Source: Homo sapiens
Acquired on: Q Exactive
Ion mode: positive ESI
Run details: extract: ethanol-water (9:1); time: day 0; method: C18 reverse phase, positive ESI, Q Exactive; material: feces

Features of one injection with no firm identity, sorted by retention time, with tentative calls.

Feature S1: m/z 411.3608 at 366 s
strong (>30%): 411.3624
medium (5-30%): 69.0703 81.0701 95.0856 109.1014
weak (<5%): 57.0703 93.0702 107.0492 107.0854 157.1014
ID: Ion C29H47O+, likely [M+H]+ of C29H46O; structure open. Likely class: Steroids and steroid derivatives. (p = 0.81).
Peaks:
  411.3624 = C29H47O+ (precursor)
  157.1014 = C12H13+
  109.1014 = C8H13+
  107.0854 = C8H11+
  107.0492 = C7H7O+
  95.0856 = C7H11+
  93.0702 = C7H9+
  81.0701 = C6H9+
  69.0703 = C5H9+
  57.0703 = C4H9+
Candidates, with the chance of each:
  Stigmasta-3,5-dien-7-one, CCC(CCC(C)C1CCC2C3C(=O)C=C4C=CCCC4(C)C3CCC12C)C(C)C as [M+H]+ (32%)
  CCC(CCC(C)C1CCC2C3C(=O)C=C4CC(O)CCC4(C)C3CCC12C)C(C)C as [M+H-H2O]+ (6%)
  Stigmasta-4,6-dien-3-one, CCC(CCC(C)C1CCC2C3C=CC4=CC(=O)CCC4(C)C3CCC12C)C(C)C as [M+H]+ (4%)
  none of these (58%)

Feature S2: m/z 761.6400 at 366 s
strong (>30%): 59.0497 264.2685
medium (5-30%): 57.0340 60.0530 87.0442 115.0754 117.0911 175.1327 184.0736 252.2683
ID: By mass alone: 87.0442 C4H7O2+, 59.0497 C3H7O+, 57.0340 C3H5O+.

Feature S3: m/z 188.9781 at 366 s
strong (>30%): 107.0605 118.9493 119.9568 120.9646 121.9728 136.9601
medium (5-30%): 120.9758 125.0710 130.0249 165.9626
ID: Likely inorganic or metal-containing ion. (p = 0.80)

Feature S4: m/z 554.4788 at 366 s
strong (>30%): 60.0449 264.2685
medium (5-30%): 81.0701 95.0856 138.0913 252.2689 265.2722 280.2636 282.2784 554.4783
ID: Candidate ion formulas, none certain: C33H64NO5+, score 0.75. Under C33H64NO5+: assigned ions: 282.2784 C18H36NO+, 280.2636 C18H34NO+, 264.2685 C18H34N+, 252.2689 C17H34N+, 95.0856 C7H11+, 81.0701 C6H9+.

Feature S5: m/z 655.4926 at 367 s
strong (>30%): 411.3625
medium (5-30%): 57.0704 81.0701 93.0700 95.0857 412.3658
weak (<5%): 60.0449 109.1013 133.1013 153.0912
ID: By mass alone: 95.0857 C7H11+, 93.0700 C7H9+, 81.0701 C6H9+, 57.0704 C4H9+.

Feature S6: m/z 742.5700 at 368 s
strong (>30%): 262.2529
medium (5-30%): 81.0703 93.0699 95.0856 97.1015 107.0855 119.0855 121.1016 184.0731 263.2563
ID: By mass alone: 121.1016 C9H13+, 119.0855 C9H11+, 107.0855 C8H11+, 97.1015 C7H13+, 95.0856 C7H11+, 93.0699 C7H9+, 81.0703 C6H9+. Candidate ion formulas, none certain: C42H81NO7P+, score 0.19.

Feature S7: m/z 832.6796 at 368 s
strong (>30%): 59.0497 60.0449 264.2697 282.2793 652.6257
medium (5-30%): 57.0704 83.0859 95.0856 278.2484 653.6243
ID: By mass alone: 95.0856 C7H11+, 83.0859 C6H11+, 60.0449 C2H6NO+, 59.0497 C3H7O+, 57.0704 C4H9+.

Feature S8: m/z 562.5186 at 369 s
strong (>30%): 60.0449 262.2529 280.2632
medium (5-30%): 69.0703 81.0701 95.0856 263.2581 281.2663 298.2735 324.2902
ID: Tentatively the lipid Cer 36:2;O3 (C36H69NO4, [M+H-H2O]+). (p = 0.54).
Peaks:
  324.2902 = C20H38NO2+
  298.2735 = C18H36NO2+
  280.2632 = C18H34NO+
  262.2529 = C18H32N+
  95.0856 = C7H11+
  81.0701 = C6H9+
  69.0703 = C5H9+
  60.0449 = C2H6NO+

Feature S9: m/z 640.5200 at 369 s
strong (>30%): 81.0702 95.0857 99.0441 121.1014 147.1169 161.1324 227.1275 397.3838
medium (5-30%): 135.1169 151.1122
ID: Best ion formula, uncertain: C37H70NO7+. A better scan would help confirm this. (p = 0.69).
Peaks:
  227.1275 = C12H19O4+
  161.1324 = C12H17+
  151.1122 = C10H15O+
  147.1169 = C11H15+
  135.1169 = C10H15+
  121.1014 = C9H13+
  99.0441 = C5H7O2+
  95.0857 = C7H11+
  81.0702 = C6H9+

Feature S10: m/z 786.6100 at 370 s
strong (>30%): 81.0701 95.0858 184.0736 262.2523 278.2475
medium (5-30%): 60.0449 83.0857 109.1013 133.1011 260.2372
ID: By mass alone: 133.1011 C10H13+, 109.1013 C8H13+, 95.0858 C7H11+, 83.0857 C6H11+, 81.0701 C6H9+, 60.0449 C2H6NO+.

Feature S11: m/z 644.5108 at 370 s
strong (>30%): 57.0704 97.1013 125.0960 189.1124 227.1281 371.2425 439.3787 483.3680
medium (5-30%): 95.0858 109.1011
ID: Ion C36H70NO8+, likely [M+NH4]+ of C36H66O8; structure open. Likely class: Glycerolipids. (p = 0.99).
Peaks:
  483.3680 = C28H51O6+
  439.3787 = C27H51O4+
  371.2425 = C20H35O6+
  227.1281 = C12H19O4+
  189.1124 = C9H17O4+
  125.0960 = C8H13O+
  109.1011 = C8H13+
  97.1013 = C7H13+
  95.0858 = C7H11+
  57.0704 = C4H9+

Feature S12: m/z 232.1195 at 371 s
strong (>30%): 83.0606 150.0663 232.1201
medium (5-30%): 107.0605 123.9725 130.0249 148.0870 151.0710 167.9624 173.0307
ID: Ion C11H14N5O+, likely [M+H]+ of C11H13N5O; structure open. (p = 0.84).
Peaks:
  232.1201 = C11H14N5O+ (precursor)
  150.0663 = C7H8N3O+ (C4H6N2 lost)
  148.0870 = C8H10N3+ (C3H4N2O lost)
  107.0605 = C6H7N2+
  83.0606 = C4H7N2+

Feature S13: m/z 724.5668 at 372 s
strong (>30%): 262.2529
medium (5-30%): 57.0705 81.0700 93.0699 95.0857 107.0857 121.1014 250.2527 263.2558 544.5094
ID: Best ion formula, uncertain: C42H78NO8+. A better scan would help confirm this. (p = 0.51).
Peaks:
  544.5094 = C36H66NO2+
  262.2529 = C18H32N+
  250.2527 = C17H32N+
  121.1014 = C9H13+
  107.0857 = C8H11+
  95.0857 = C7H11+
  93.0699 = C7H9+
  81.0700 = C6H9+
  57.0705 = C4H9+

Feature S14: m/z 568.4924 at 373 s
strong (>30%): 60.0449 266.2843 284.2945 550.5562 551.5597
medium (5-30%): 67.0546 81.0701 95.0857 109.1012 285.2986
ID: By mass alone: 109.1012 C8H13+, 95.0857 C7H11+, 81.0701 C6H9+, 67.0546 C5H7+, 60.0449 C2H6NO+.

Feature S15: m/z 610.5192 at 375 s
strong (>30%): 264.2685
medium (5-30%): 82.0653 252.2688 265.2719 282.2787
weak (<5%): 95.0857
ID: Probably Cer 40:7;O2, C40H67NO3, as [M+H]+. (p = 0.80).
Peaks:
  282.2787 = C18H36NO+
  264.2685 = C18H34N+
  252.2688 = C17H34N+
  82.0653 = C5H8N+
